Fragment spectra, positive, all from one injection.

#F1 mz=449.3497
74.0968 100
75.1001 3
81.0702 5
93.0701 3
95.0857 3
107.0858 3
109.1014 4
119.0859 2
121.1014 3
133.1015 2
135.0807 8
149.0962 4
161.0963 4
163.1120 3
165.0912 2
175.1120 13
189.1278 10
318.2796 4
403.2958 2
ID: Fragments with one fitting formula: 135.0807 C9H11O+, 74.0968 C4H12N+. Formula candidates: C25H45N4O3+ (score 0.27, explains 97%). tR 4.5 min.

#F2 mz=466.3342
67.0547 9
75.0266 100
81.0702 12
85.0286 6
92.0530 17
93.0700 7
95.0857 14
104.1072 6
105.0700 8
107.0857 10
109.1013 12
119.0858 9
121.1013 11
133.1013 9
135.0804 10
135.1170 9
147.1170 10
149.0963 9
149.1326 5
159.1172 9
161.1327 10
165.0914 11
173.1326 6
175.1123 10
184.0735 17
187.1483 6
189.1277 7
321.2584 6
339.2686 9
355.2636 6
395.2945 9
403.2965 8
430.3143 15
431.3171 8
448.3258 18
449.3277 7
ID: Likely formula C27H47NO3S ([M+H]+, ion C27H48NO3S+). This scan alone may not settle the call. Confidence 0.75. tR 4.5 min.
Assigned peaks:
m/z 448.3258 C27H46NO2S+ (H2O lost)
m/z 430.3143 C27H44NOS+ (2 H2O lost)
m/z 355.2636 C24H35O2+ (C3H13NOS lost)
m/z 339.2686 C24H35O+ (C3H13NO2S lost)
m/z 321.2584 C24H33+ (C3H15NO3S lost)
m/z 189.1277 C13H17O+
m/z 187.1483 C14H19+
m/z 175.1123 C12H15O+
m/z 173.1326 C13H17+
m/z 165.0914 C10H13O2+
m/z 161.1327 C12H17+
m/z 159.1172 C12H15+
m/z 149.1326 C11H17+
m/z 149.0963 C10H13O+
m/z 147.1170 C11H15+
m/z 135.1170 C10H15+
m/z 135.0804 C9H11O+
m/z 133.1013 C10H13+
m/z 119.0858 C9H11+
m/z 109.1013 C8H13+
m/z 107.0857 C8H11+
m/z 105.0700 C8H9+
m/z 104.1072 C5H14NO+
m/z 95.0857 C7H11+
m/z 93.0700 C7H9+
m/z 92.0530 C3H10NS+
m/z 85.0286 C4H5O2+
m/z 81.0702 C6H9+
m/z 75.0266 C3H7S+
m/z 67.0547 C5H7+
Ranked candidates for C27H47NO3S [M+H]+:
CSCCNC(=O)CCC(C)C1CCC2C3CCC4CC(O)CCC4(C)C3CC(O)C12C, p=0.12
CSCCNC(=O)CCC(C)C1CCC2C3C(O)CC4CC(O)CCC4(C)C3CCC12C, p=0.08
not listed, p=0.80

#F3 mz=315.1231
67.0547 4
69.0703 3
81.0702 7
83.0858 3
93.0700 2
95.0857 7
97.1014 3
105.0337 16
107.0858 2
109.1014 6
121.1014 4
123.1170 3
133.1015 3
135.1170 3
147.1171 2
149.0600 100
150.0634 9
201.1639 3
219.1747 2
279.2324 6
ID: Likely Diethylene glycol dibenzoate, O=C(OCCOCCOC(=O)c1ccccc1)c1ccccc1 (C18H18O5, [M+H]+). Confidence 0.80. tR 4.5 min.
Assigned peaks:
m/z 149.0600 C9H9O2+ (piece *CCOC(=O)c1ccccc1)
m/z 109.1014 C8H13+
m/z 105.0337 C7H5O+ benzoyl
m/z 95.0857 C7H11+
m/z 81.0702 C6H9+
Ranked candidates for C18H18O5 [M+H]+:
Diethylene glycol dibenzoate, O=C(OCCOCCOC(=O)c1ccccc1)c1ccccc1, p=0.80
not listed, p=0.20

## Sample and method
Source: Mus musculus
Instrument: Q Exactive
Study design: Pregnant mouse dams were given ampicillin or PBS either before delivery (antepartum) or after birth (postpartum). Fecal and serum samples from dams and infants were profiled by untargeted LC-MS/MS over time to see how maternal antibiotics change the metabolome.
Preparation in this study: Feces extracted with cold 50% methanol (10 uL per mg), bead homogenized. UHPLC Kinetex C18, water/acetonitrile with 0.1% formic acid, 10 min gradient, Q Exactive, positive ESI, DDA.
Method: C18 positive mode DDA Q Exactive
Material: feces
Data set: Maternal Infant Mouse Antibiotics
MassIVE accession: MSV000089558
